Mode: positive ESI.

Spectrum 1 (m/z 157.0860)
83.086, 1.000 "C6H11+ (loss of C2H2O3)"
55.055, 0.597 "C4H7+"
125.003, 0.360
69.070, 0.341 "C5H9+ (loss of C3H4O3)"
106.992, 0.135
110.071, 0.126
97.008, 0.122
55.935, 0.108
128.951, 0.107
146.961, 0.084
84.089, 0.077
111.081, 0.070 "C7H11O+ (loss of CH2O2)"
135.946, 0.066
153.956, 0.059
55.018, 0.059 "C3H3O+"
93.070, 0.054 "C7H9+ (loss of CH2O2 + H2O)"
67.055, 0.044 "C5H7+ (loss of C3H6O3)"
86.096, 0.044
Interpretation: C8H13O3+; most likely C8H12O3 as [M+H]+. No structure assigned. Estimated probability 0.74. Observed at 2.4 min.
Possible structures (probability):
  Suberic acid, O=C(O)CCCCCCC(=O)O as [M+H-H2O]+: 19%
  4,4-dimethyloxepane-2,7-dione, CC1(C)CCC(=O)OC(=O)C1 as [M+H]+: 6%
  3-ethyl-3-methyloxane-2,6-dione, CCC1(C)CCC(=O)OC1=O as [M+H]+: 5%
  3,3-dimethyloxepane-2,7-dione, CC1(C)CCCC(=O)OC1=O as [M+H]+: 4%
  oxonane-2,9-dione, O=C1CCCCCCC(=O)O1 as [M+H]+: 4%
  something else: 62%

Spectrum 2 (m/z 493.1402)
395.164, 1.000 "C19H27N2O5S+ (loss of H3PO4)"
261.126, 0.361
86.096, 0.328 "C5H12N+"
107.049, 0.324 "C7H7O+"
159.059, 0.307 "C6H11N2OS+"
396.167, 0.262
70.065, 0.178 "C4H8N+"
184.097, 0.174 "C9H14NO3+"
72.081, 0.143 "C4H10N+"
142.087, 0.138 "C7H12NO2+"
120.081, 0.122 "C8H10N+"
132.048, 0.114 "C5H10NOS+"
99.055, 0.113 "C4H7N2O+"
88.022, 0.097 "C3H6NS+"
183.042, 0.095
175.054, 0.085
84.081, 0.079 "C5H10N+"
243.115, 0.069
Interpretation: C19H30N2O9PS+; most likely C19H29N2O9PS as [M+H]+. No structure assigned. Estimated probability 0.88. Observed at 2.4 min.
Possible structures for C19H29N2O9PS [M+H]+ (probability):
  CC(C)(COP(=O)(O)O)C(O)C(=O)NCCC(=O)NCCSC(=O)Cc1ccc(O)cc1 (in silico): 19%
  something else: 81%

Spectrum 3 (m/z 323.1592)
164.071, 1.000 "C9H10NO2+"
182.081, 0.857 "C9H12NO3+"
124.076, 0.198 "C7H10NO+"
136.076, 0.097 "C8H10NO+"
165.074, 0.093
183.085, 0.084
86.096, 0.076 "C5H12N+"
126.091, 0.065 "C7H12NO+"
84.081, 0.050 "C5H10N+"
120.081, 0.041 "C8H10N+"
70.065, 0.031
Interpretation: Tentative composition C16H23N2O5+. Estimated probability 0.51. Observed at 2.4 min.

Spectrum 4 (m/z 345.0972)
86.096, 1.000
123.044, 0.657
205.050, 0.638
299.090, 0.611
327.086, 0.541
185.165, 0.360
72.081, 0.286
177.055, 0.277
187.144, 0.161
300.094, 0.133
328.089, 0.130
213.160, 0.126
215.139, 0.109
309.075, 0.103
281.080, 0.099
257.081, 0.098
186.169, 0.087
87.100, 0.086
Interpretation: Precursor loses H2O to 327.086, 2 H2O to 309.075, CH2O2 to 299.090. Small ions: 86.096 C5H12N+, 72.081 C4H10N+. No confident formula. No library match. Observed at 2.4 min.

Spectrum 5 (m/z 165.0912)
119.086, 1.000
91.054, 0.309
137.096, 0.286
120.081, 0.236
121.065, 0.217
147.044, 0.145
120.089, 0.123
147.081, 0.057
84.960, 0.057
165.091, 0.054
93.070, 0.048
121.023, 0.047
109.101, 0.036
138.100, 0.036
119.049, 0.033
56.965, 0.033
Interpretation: Precursor loses CO to 137.096, CH2O2 to 119.086. Candidate ion formulas, none certain: C10H13O2+ 0.75. If C10H13O2+: fragment formulas: 147.081 C10H11O+, 137.096 C9H13O+, 121.065 C8H9O+, 119.086 C9H11+, 93.070 C7H9+, 91.054 C7H7+. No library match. Observed at 2.4 min.

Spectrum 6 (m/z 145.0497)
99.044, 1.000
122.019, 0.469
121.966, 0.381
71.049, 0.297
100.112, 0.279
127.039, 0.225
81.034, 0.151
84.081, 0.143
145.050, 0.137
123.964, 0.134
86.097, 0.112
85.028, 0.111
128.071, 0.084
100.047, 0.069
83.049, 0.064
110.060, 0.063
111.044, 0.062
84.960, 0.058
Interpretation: Precursor loses H2O to 127.039, CH2O2 to 99.044, CH2O2 + H2O to 81.034, C2H2O3 to 71.049. Small ions: 85.028 C4H5O2+. No confident formula. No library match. Observed at 2.4 min.

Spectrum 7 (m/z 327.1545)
250.107, 1.000 "C13H16NO4+ (loss of C2H7NO2)"
292.117, 0.790 "C15H18NO5+ (loss of H2O + NH3)"
205.050, 0.566
222.113, 0.473 "C12H16NO3+"
267.133, 0.399 "C13H19N2O4+ (loss of C2H4O2)"
274.107, 0.384 "C15H16NO4+ (loss of 2 H2O + NH3)"
224.128, 0.359 "C12H18NO3+"
264.123, 0.250 "C14H18NO4+ (loss of CH5NO2)"
123.044, 0.230 "C7H7O2+"
178.123, 0.225 "C11H16NO+"
86.096, 0.225 "C5H12N+"
249.123, 0.219 "C13H17N2O3+ (loss of C2H6O3)"
251.110, 0.180
293.120, 0.169
70.065, 0.163 "C4H8N+"
84.081, 0.107 "C5H10N+"
206.053, 0.086
72.081, 0.080 "C4H10N+"
Interpretation: Tentative composition C15H23N2O6+. Estimated probability 0.52. Observed at 2.4 min.

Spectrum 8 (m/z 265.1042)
265.104, 1.000 "C9H17N2O7+ (precursor)"
72.081, 0.427 "C4H10N+"
120.081, 0.129 "C8H10N+"
166.086, 0.066
84.081, 0.044 "C5H10N+"
86.096, 0.038 "C5H12N+"
98.060, 0.026 "C5H8NO+"
70.065, 0.023 "C4H8N+"
55.055, 0.023 "C4H7+"
121.065, 0.022 "C8H9O+"
56.050, 0.021 "C3H6N+"
69.070, 0.021 "C5H9+"
104.053, 0.019
73.084, 0.018
106.049, 0.017
121.084, 0.015
93.070, 0.014
107.049, 0.013
Interpretation: Tentative composition C9H17N2O7+. This spectrum alone may not be enough to confirm it. Estimated probability 0.53. Observed at 2.4 min.

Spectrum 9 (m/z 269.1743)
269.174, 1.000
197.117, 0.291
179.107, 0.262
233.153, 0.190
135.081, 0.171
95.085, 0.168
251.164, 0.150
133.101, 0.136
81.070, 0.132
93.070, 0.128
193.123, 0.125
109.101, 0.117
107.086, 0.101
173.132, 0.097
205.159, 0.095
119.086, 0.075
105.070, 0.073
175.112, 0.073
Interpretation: Precursor loses H2O to 251.164, 2 H2O to 233.153, CH2O2 + H2O to 205.159. Small ions: 133.101 C10H13+, 119.086 C9H11+, 109.101 C8H13+, 107.086 C8H11+, 105.070 C8H9+, 95.085 C7H11+, 93.070 C7H9+, 81.070 C6H9+. No confident formula. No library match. Observed at 2.3 min.

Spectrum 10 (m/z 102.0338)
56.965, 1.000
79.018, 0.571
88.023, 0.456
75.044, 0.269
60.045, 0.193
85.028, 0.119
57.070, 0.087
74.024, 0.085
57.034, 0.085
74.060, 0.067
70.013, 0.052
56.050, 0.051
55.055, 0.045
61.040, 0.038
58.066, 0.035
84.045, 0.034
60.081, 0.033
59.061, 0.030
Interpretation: No confident formula. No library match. Observed at 2.4 min.

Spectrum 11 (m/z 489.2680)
86.096, 1.000 "C5H12N+"
70.065, 0.768 "C4H8N+"
72.081, 0.481 "C4H10N+"
120.081, 0.280 "C8H10N+"
84.081, 0.249 "C5H10N+"
227.127, 0.185
129.102, 0.165 "C6H13N2O+"
116.071, 0.156 "C5H10NO2+"
84.044, 0.147 "C4H6NO+"
121.101, 0.146
110.071, 0.135 "C5H8N3+"
136.076, 0.135 "C8H10NO+"
100.051, 0.126 "C3H6N3O+"
217.134, 0.111 "C13H17N2O+"
102.055, 0.103 "C4H8NO2+"
130.086, 0.095 "C6H12NO2+"
201.124, 0.093
104.053, 0.091
Interpretation: Tentative composition C23H38N4NaO6+. This ion alone may not settle the call. Estimated probability 0.81. Observed at 2.3 min.

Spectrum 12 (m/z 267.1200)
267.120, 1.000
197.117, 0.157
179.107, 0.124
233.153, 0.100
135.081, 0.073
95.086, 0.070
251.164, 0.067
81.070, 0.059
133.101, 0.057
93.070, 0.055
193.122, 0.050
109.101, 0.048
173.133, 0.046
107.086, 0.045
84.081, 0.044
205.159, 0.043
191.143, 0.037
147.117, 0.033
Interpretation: Small ions: 109.101 C8H13+, 107.086 C8H11+, 95.086 C7H11+, 93.070 C7H9+, 84.081 C5H10N+, 81.070 C6H9+. No confident formula. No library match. Observed at 2.3 min.

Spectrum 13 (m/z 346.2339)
187.144, 1.000 "C9H19N2O2+"
86.096, 0.922 "C5H12N+"
215.139, 0.404 "C10H19N2O3+"
74.060, 0.207 "C3H8NO+"
233.149, 0.191 "C10H21N2O4+"
142.123, 0.151 "C8H16NO+"
101.071, 0.122 "C4H9N2O+"
188.148, 0.111
84.081, 0.099 "C5H10N+"
132.102, 0.091 "C6H14NO2+"
70.065, 0.080 "C4H8N+"
72.081, 0.080 "C4H10N+"
87.100, 0.070
120.081, 0.068 "C8H10N+"
216.142, 0.053
143.118, 0.050 "C7H15N2O+"
84.045, 0.045 "C4H6NO+"
116.071, 0.038
Interpretation: [M+H]+ of C16H31N3O5; a weak lead is Thr-Leu-Ile, CCC(C)C(NC(=O)C(CC(C)C)NC(=O)C(N)C(C)O)C(=O)O or something close to it. Likely class: Polypeptides. Estimated probability 0.52. Observed at 2.3 min.
Possible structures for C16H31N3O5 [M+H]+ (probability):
  Thr-Ile-Ile, CCC(C)C(NC(=O)C(NC(=O)C(N)C(C)O)C(C)CC)C(=O)O: 13%
  Thr-Ile-Leu, CCC(C)C(NC(=O)C(N)C(C)O)C(=O)NC(CC(C)C)C(=O)O: 7%
  Thr-Leu-Ile, CCC(C)C(NC(=O)C(CC(C)C)NC(=O)C(N)C(C)O)C(=O)O: 5%
  something else: 75%

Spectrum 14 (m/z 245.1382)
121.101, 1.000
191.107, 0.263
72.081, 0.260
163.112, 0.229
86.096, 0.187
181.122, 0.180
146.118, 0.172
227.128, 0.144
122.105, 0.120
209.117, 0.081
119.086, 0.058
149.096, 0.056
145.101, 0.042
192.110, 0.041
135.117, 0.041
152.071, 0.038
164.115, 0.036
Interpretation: Precursor loses H2O to 227.128, 3 H2O to 191.107, CH2O2 + H2O to 181.122. Small ions: 119.086 C9H11+, 86.096 C5H12N+, 72.081 C4H10N+. Candidate ion formulas, none certain: C13H17N4O+ 0.13. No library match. Observed at 2.3 min.

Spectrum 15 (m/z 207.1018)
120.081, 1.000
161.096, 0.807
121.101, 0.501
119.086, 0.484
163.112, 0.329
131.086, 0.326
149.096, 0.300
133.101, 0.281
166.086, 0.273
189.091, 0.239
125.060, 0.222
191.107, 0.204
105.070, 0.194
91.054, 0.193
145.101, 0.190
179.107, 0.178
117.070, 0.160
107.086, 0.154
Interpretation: Precursor loses H2O to 189.091, CO2 to 163.112, CH2O2 to 161.096, C2H2O3 to 133.101. Small ions: 145.101 C11H13+, 133.101 C10H13+, 131.086 C10H11+, 119.086 C9H11+, 117.070 C9H9+, 107.086 C8H11+, 105.070 C8H9+, 91.054 C7H7+. No confident formula. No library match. Observed at 2.4 min.

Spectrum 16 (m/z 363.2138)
72.081, 1.000 "C4H10N+"
309.180, 0.973 "C16H25N2O4+ (loss of 3 H2O)"
70.065, 0.779 "C4H8N+"
86.096, 0.719 "C5H12N+"
120.081, 0.404 "C8H10N+"
150.091, 0.398 "C9H12NO+"
84.081, 0.343 "C5H10N+"
186.113, 0.278 "C9H16NO3+"
310.183, 0.256
116.071, 0.238 "C5H10NO2+"
171.149, 0.212 "C9H19N2O+"
123.044, 0.165 "C7H7O2+"
203.121, 0.164
299.091, 0.155
104.053, 0.154
129.103, 0.154 "C6H13N2O+"
263.143, 0.133
110.071, 0.133
Interpretation: C16H31N2O7+; most likely C16H30N2O7 as [M+H]+. No structure assigned. This scan alone may not settle the call. Estimated probability 0.85. Observed at 2.3 min.

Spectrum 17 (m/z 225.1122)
119.086, 1.000 "C9H11+"
179.107, 0.377 "C11H15O2+ (loss of CH2O2)"
161.096, 0.350 "C11H13O+ (loss of CH2O2 + H2O)"
165.091, 0.313 "C10H13O2+ (loss of C2H4O2)"
137.096, 0.284 "C9H13O+ (loss of C3H4O3)"
133.101, 0.242 "C10H13+ (loss of C2H4O4)"
121.101, 0.219
120.089, 0.119
91.054, 0.118 "C7H7+"
149.096, 0.102 "C10H13O+ (loss of C2H4O3)"
167.107, 0.088 "C10H15O2+ (loss of C2H2O2)"
189.091, 0.083 "C12H13O2+ (loss of 2 H2O)"
117.070, 0.082 "C9H9+"
163.112, 0.081 "C11H15O+ (loss of CH2O3)"
125.060, 0.073 "C7H9O2+"
147.080, 0.070 "C10H11O+ (loss of C2H6O3)"
191.107, 0.061
180.110, 0.057
Interpretation: C12H17O4+; most likely C12H16O4 as [M+H]+. No structure assigned. Estimated probability 0.70. Observed at 2.4 min.

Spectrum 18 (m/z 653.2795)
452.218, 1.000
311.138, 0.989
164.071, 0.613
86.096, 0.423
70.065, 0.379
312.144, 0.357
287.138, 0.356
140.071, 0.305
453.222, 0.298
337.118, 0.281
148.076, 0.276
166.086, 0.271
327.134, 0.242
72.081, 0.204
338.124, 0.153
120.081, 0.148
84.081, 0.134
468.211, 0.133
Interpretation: Small ions: 120.081 C8H10N+, 86.096 C5H12N+, 84.081 C5H10N+, 72.081 C4H10N+, 70.065 C4H8N+. No confident formula. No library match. Observed at 2.5 min.

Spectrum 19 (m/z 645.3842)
86.096, 1.000 "C5H12N+"
254.150, 0.522 "C12H20N3O3+"
72.081, 0.505 "C4H10N+"
171.113, 0.364 "C8H15N2O2+"
70.065, 0.340 "C4H8N+"
272.160, 0.322 "C12H22N3O4+"
187.144, 0.320 "C9H19N2O2+"
367.234, 0.248
143.118, 0.159 "C7H15N2O+"
215.139, 0.152 "C10H19N2O3+"
385.245, 0.147
261.144, 0.142
339.239, 0.132
74.060, 0.125 "C3H8NO+"
199.184, 0.118
84.044, 0.113 "C4H6NO+"
268.165, 0.111 "C13H22N3O3+"
84.082, 0.111 "C5H10N+"
Interpretation: C29H53N6O10+; most likely C29H52N6O10 as [M+H]+. No structure assigned. Estimated probability 0.76. Observed at 2.3 min.

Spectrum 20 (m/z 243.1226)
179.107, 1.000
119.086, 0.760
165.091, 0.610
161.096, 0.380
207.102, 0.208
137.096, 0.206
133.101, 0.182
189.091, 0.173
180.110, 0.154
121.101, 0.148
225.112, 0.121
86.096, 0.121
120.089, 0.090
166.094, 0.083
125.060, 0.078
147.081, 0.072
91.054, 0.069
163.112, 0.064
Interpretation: Precursor loses H2O to 225.112, 2 H2O to 207.102, 3 H2O to 189.091, CH2O2 + H2O to 179.107. Small ions: 133.101 C10H13+, 119.086 C9H11+, 91.054 C7H7+, 86.096 C5H12N+. Candidate ion formulas, none certain: C13H15N4O+ 0.11. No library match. Observed at 2.4 min.

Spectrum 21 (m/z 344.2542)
86.096, 1.000 "C5H12N+"
185.165, 0.492 "C10H21N2O+"
72.081, 0.306 "C4H10N+"
205.050, 0.275
299.090, 0.261
123.044, 0.247 "C7H7O2+"
327.086, 0.226
213.160, 0.172 "C11H21N2O2+"
177.055, 0.110 "C10H9O3+"
199.181, 0.082 "C11H23N2O+"
187.144, 0.071 "C9H19N2O2+"
186.169, 0.067
215.139, 0.062 "C10H19N2O3+"
309.075, 0.052
87.100, 0.051
328.089, 0.046
300.094, 0.046
70.065, 0.044 "C4H8N+"
Interpretation: [M+H]+ of C17H33N3O4; a weak lead is Val-Leu-Ile, CCC(C)C(NC(=O)C(CC(C)C)NC(=O)C(N)C(C)C)C(=O)O or something close to it. Likely class: Polypeptides. Estimated probability 0.51. Observed at 2.4 min.
Possible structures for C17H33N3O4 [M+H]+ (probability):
  Val-Ile-Ile, CCC(C)C(NC(=O)C(NC(=O)C(N)C(C)C)C(C)CC)C(=O)O: 6%
  Val-Ile-Leu, CCC(C)C(NC(=O)C(N)C(C)C)C(=O)NC(CC(C)C)C(=O)O: 4%
  Val-Leu-Ile, CCC(C)C(NC(=O)C(CC(C)C)NC(=O)C(N)C(C)C)C(=O)O: 3%
  something else: 87%

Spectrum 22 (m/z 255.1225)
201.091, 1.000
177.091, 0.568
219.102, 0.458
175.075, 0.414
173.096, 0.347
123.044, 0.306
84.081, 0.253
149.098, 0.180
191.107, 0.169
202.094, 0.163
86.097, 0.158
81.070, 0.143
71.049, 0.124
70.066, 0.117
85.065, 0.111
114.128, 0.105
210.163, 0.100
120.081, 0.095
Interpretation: Precursor loses 2 H2O to 219.102, 3 H2O to 201.091, CH2O2 + H2O to 191.107. Small ions: 120.081 C8H10N+, 86.097 C5H12N+, 84.081 C5H10N+, 81.070 C6H9+, 70.066 C4H8N+. No confident formula. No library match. Observed at 2.4 min.

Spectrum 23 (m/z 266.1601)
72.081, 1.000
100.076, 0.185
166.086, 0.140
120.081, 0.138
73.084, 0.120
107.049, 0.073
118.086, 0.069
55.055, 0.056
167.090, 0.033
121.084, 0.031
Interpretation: [M+H]+ of C14H20N2O3; a weak lead is Valylphenylalanine, CC(C)C(N)C(=O)NC(Cc1ccccc1)C(=O)O or something close to it. What was isolated is the M+1 isotope of that ion. Estimated probability 0.55. Observed at 2.4 min.

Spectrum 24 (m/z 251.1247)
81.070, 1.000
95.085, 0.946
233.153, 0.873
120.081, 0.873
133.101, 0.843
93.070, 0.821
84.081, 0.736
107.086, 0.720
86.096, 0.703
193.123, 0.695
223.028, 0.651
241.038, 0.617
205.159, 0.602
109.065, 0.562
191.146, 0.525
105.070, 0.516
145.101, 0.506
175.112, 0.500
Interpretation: Small ions: 120.081 C8H10N+, 107.086 C8H11+, 95.085 C7H11+, 93.070 C7H9+, 86.096 C5H12N+, 84.081 C5H10N+, 81.070 C6H9+. No confident formula. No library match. Observed at 2.4 min.

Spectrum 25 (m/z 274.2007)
84.081, 1.000 "C5H10N+"
86.096, 0.823 "C5H12N+"
70.065, 0.708 "C4H8N+"
72.081, 0.618 "C4H10N+"
104.054, 0.617
130.087, 0.577 "C6H12NO2+"
172.112, 0.500 "C12H14N+"
120.081, 0.403 "C8H10N+"
229.134, 0.384
240.164, 0.321
155.120, 0.297
258.170, 0.281 "C13H24NO4+ (loss of CH4)"
201.127, 0.264
56.050, 0.237 "C3H6N+"
256.190, 0.230 "C14H26NO3+ (loss of H2O)"
133.101, 0.223 "C10H13+"
257.132, 0.202
81.070, 0.201 "C6H9+"
Interpretation: Tentative composition C14H28NO4+. Estimated probability 0.82. Observed at 2.3 min.

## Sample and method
Sample origin: Mus musculus
MS platform: Q-Exactive
Preparation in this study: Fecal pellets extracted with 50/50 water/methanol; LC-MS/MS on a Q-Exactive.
Setting: In chamber
Treatment: intermittent hypoxia (IHH)
Time: collection 1
Cage: 6
Latitude and longitude as deposited: 32.84 N, 117.26 W
Material: feces
Dose: 6 weeks
Extract: 50/50 water/methanol
Medium: high-fat diet
Genotype: LDLR knockout
Data set: Mouse Fecal Metabolites
Accession: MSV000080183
